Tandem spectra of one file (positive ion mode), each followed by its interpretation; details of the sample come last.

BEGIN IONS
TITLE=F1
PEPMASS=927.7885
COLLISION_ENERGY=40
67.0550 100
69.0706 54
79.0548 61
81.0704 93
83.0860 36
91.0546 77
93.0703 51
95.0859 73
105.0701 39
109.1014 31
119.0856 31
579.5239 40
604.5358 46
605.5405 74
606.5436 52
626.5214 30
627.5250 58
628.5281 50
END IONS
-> Small ions: 119.0856 C9H11+, 109.1014 C8H13+, 105.0701 C8H9+, 95.0859 C7H11+, 93.0703 C7H9+, 91.0546 C7H7+, 83.0860 C6H11+, 81.0704 C6H9+, 79.0548 C6H7+, 69.0706 C5H9+, 67.0550 C5H7+. Often a marker: 91.0546 (benzyl or tropylium); isomers are possible. The spectrum may be mixed. Observed at 16.0 min.

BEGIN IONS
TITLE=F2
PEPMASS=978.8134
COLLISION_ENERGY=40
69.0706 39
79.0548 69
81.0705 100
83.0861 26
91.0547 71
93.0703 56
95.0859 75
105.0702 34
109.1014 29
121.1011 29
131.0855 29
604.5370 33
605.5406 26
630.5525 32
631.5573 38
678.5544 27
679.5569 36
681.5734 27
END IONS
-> Small ions: 131.0855 C10H11+, 121.1011 C9H13+, 109.1014 C8H13+, 105.0702 C8H9+, 95.0859 C7H11+, 93.0703 C7H9+, 91.0547 C7H7+, 83.0861 C6H11+, 81.0705 C6H9+, 79.0548 C6H7+, 69.0706 C5H9+. Often a marker: 91.0547 (benzyl or tropylium); isomers are possible. The spectrum may be mixed. Observed at 16.1 min.

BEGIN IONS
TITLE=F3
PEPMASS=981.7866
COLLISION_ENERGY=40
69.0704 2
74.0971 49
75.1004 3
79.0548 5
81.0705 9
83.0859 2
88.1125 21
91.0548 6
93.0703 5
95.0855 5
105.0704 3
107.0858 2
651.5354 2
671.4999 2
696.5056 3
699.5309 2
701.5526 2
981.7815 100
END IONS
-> Small ions: 105.0704 C8H9+, 95.0855 C7H11+, 93.0703 C7H9+, 91.0548 C7H7+, 88.1125 C5H14N+, 81.0705 C6H9+, 79.0548 C6H7+, 74.0971 C4H12N+, 69.0704 C5H9+. The spectrum may be mixed. Observed at 16.1 min.

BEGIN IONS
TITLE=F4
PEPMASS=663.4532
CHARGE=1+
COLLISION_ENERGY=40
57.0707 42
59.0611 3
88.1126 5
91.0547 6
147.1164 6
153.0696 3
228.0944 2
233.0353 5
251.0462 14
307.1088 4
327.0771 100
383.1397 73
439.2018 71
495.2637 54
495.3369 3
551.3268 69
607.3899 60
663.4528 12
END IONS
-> Ion formula probably C42H64O4P+. This spectrum alone may not be enough to confirm it. Observed at 16.1 min.

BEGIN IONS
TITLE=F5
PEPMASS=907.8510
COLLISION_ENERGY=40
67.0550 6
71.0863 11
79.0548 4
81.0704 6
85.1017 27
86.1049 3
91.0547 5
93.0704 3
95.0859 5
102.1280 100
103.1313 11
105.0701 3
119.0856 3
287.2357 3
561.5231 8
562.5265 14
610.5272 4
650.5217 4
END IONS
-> Ion formula probably C57H112NO6+. The selected precursor is its M+1 isotope peak. The spectrum may be mixed. Observed at 16.1 min.

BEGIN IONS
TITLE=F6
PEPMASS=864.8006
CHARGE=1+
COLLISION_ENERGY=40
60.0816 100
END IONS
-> Ion formula probably C54H106NO6+. This scan alone may not settle the call. Observed at 16.1 min.
Peak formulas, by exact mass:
60.0816 C3H10N+

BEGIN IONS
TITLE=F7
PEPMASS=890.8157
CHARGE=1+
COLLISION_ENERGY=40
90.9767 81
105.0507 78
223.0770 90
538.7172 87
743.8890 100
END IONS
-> Ion formula probably C56H108NO6+. Much of the strong signal is not assigned to this ion. Observed at 16.1 min.

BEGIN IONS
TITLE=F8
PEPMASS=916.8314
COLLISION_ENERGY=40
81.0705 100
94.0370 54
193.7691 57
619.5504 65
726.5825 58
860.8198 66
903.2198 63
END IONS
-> Ion formula probably C58H110NO6+. Much of the strong signal is not assigned to this ion. Observed at 16.1 min.

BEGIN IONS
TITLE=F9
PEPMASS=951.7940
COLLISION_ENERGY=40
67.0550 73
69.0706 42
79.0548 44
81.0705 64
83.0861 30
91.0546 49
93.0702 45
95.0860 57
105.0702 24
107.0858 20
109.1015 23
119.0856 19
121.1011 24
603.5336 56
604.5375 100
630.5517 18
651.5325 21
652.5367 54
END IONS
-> Small ions: 121.1011 C9H13+, 119.0856 C9H11+, 109.1015 C8H13+, 107.0858 C8H11+, 105.0702 C8H9+, 95.0860 C7H11+, 93.0702 C7H9+, 91.0546 C7H7+, 83.0861 C6H11+, 81.0705 C6H9+, 79.0548 C6H7+, 69.0706 C5H9+, 67.0550 C5H7+. Often a marker: 91.0546 (benzyl or tropylium); isomers are possible. The spectrum may be mixed. Observed at 16.1 min.

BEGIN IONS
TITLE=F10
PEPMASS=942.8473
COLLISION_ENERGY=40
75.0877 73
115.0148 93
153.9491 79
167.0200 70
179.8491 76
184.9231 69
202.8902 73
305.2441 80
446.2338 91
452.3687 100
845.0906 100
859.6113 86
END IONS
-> Ion formula probably C60H112NO6+. Observed at 16.1 min.

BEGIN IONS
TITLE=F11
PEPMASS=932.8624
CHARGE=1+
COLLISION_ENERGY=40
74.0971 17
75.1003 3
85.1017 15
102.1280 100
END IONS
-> Ion formula probably C59H114NO6+. Observed at 16.1 min.
Peak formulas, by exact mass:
85.1017 C6H13+

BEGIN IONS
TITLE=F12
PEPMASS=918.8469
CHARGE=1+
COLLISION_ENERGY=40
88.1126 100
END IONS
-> Ion formula probably C58H112NO6+. Observed at 16.1 min.

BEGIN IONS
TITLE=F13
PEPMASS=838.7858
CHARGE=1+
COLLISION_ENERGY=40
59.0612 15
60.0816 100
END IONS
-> Small ions: 60.0816 C3H10N+, 59.0612 C2H7N2+. Observed at 16.1 min.

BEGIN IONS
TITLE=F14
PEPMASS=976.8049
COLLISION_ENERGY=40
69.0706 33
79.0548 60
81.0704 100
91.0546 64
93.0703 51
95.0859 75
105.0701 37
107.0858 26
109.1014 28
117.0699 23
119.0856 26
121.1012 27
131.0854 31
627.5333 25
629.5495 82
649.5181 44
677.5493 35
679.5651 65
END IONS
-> Small ions: 131.0854 C10H11+, 121.1012 C9H13+, 119.0856 C9H11+, 117.0699 C9H9+, 109.1014 C8H13+, 107.0858 C8H11+, 105.0701 C8H9+, 95.0859 C7H11+, 93.0703 C7H9+, 91.0546 C7H7+, 81.0704 C6H9+, 79.0548 C6H7+, 69.0706 C5H9+. Often a marker: 91.0546 (benzyl or tropylium); isomers are possible. The spectrum may be mixed. Observed at 16.0 min.

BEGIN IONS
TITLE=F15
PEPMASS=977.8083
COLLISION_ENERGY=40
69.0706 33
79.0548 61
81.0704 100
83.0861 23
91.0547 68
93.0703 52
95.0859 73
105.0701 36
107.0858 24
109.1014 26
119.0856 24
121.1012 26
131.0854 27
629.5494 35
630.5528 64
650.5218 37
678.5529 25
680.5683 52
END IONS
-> Small ions: 131.0854 C10H11+, 121.1012 C9H13+, 119.0856 C9H11+, 109.1014 C8H13+, 107.0858 C8H11+, 105.0701 C8H9+, 95.0859 C7H11+, 93.0703 C7H9+, 91.0547 C7H7+, 83.0861 C6H11+, 81.0704 C6H9+, 79.0548 C6H7+, 69.0706 C5H9+. Often a marker: 91.0547 (benzyl or tropylium); isomers are possible. The spectrum may be mixed. Observed at 16.0 min.

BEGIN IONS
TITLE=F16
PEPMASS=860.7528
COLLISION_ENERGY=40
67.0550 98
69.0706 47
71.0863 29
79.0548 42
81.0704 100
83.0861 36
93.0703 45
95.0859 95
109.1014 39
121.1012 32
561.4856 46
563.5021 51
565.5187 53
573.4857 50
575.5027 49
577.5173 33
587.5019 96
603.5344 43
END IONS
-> Small ions: 121.1012 C9H13+, 109.1014 C8H13+, 95.0859 C7H11+, 93.0703 C7H9+, 83.0861 C6H11+, 81.0704 C6H9+, 79.0548 C6H7+, 71.0863 C5H11+, 69.0706 C5H9+, 67.0550 C5H7+. The spectrum may be mixed. Observed at 16.0 min.

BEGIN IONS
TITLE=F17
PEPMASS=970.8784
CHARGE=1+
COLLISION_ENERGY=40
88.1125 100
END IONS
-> Ion formula probably C62H116NO6+. This scan alone may not settle the call. Observed at 16.1 min.

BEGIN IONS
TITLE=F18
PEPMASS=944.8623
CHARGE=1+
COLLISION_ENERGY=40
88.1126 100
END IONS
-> Ion formula probably C60H114NO6+. Observed at 16.1 min.

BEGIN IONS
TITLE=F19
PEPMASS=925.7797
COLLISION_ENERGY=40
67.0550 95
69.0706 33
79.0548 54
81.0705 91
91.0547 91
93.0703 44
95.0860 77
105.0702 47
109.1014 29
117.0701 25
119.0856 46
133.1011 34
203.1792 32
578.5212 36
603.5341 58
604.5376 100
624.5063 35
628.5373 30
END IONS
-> Small ions: 133.1011 C10H13+, 119.0856 C9H11+, 117.0701 C9H9+, 109.1014 C8H13+, 105.0702 C8H9+, 95.0860 C7H11+, 93.0703 C7H9+, 91.0547 C7H7+, 81.0705 C6H9+, 79.0548 C6H7+, 69.0706 C5H9+, 67.0550 C5H7+. Often a marker: 91.0547 (benzyl or tropylium); isomers are possible. The spectrum may be mixed. Observed at 16.1 min.

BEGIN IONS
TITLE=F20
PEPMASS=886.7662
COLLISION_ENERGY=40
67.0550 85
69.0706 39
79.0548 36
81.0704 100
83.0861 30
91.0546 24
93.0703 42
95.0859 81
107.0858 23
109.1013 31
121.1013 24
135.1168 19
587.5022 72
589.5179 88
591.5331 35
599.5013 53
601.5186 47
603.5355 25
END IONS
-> Small ions: 135.1168 C10H15+, 121.1013 C9H13+, 109.1013 C8H13+, 107.0858 C8H11+, 95.0859 C7H11+, 93.0703 C7H9+, 91.0546 C7H7+, 83.0861 C6H11+, 81.0704 C6H9+, 79.0548 C6H7+, 69.0706 C5H9+, 67.0550 C5H7+. Often a marker: 91.0546 (benzyl or tropylium); isomers are possible. The spectrum may be mixed. Observed at 16.1 min.

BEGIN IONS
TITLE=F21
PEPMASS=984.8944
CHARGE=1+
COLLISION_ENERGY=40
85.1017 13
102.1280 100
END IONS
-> Ion formula probably C63H118NO6+. Observed at 16.1 min.
Peak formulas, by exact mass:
85.1017 C6H13+

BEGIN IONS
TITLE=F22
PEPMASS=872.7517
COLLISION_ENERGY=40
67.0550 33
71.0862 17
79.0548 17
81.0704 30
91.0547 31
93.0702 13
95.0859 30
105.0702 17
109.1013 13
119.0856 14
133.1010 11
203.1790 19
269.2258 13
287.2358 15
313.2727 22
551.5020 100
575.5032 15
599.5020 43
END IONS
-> Small ions: 133.1010 C10H13+, 119.0856 C9H11+, 109.1013 C8H13+, 105.0702 C8H9+, 95.0859 C7H11+, 93.0702 C7H9+, 91.0547 C7H7+, 81.0704 C6H9+, 79.0548 C6H7+, 71.0862 C5H11+, 67.0550 C5H7+. Often a marker: 91.0547 (benzyl or tropylium); isomers are possible. The spectrum may be mixed. Observed at 16.1 min.

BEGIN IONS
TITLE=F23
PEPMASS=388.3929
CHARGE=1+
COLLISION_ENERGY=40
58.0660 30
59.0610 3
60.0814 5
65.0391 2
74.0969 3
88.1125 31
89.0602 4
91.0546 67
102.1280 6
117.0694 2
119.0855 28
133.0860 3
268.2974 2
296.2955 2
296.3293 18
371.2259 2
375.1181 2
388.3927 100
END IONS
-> Likely N-Benzyldimethylstearyl ammonium, CCCCCCCCCCCCCCCCCC[N+](C)(C)Cc1ccccc1 or a close isomer (C27H50N, [M]+). Likely class: Benzene and substituted derivatives. Observed at 16.0 min.
Peak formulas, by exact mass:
58.0660 C3H8N+
60.0814 C3H10N+
88.1125 C5H14N+
91.0546 C7H7+
102.1280 C6H16N+
119.0855 C9H11+
388.3927 precursor
Chance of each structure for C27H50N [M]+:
N-Benzyldimethylstearyl ammonium, CCCCCCCCCCCCCCCCCC[N+](C)(C)Cc1ccccc1 80%
hexadecyl-dimethyl-(1-phenylpropan-2-yl)azanium, CCCCCCCCCCCCCCCC[N+](C)(C)C(C)Cc1ccccc1 12%
not listed 8%

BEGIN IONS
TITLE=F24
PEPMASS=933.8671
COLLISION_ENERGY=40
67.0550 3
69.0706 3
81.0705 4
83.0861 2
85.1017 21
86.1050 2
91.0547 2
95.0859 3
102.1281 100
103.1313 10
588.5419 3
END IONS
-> Ion formula probably C59H114NO6+. The selected precursor is its M+1 isotope peak. The spectrum may be mixed. Observed at 16.1 min.

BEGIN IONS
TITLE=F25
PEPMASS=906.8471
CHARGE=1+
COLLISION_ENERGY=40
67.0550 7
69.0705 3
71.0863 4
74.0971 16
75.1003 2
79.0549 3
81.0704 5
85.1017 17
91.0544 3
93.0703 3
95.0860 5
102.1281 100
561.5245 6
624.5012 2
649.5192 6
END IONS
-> Ion formula probably C57H112NO6+. Likely class: Glycerolipids. Observed at 16.1 min.
Peak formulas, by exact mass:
67.0550 C5H7+
81.0704 C6H9+
85.1017 C6H13+
95.0860 C7H11+
561.5245 C37H69O3+

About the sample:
Organism: Mus musculus
Acquired on: Thermo Q Exactive Plus Orbitrap
Genotype: Fgf21 floxed control (wild type)
Treatment: transverse aortic constriction
Material: heart
Method: positive ion mode, reversed phase C18
Time: 2 weeks post-surgery
Sample metadata: sample source: Heart
Study: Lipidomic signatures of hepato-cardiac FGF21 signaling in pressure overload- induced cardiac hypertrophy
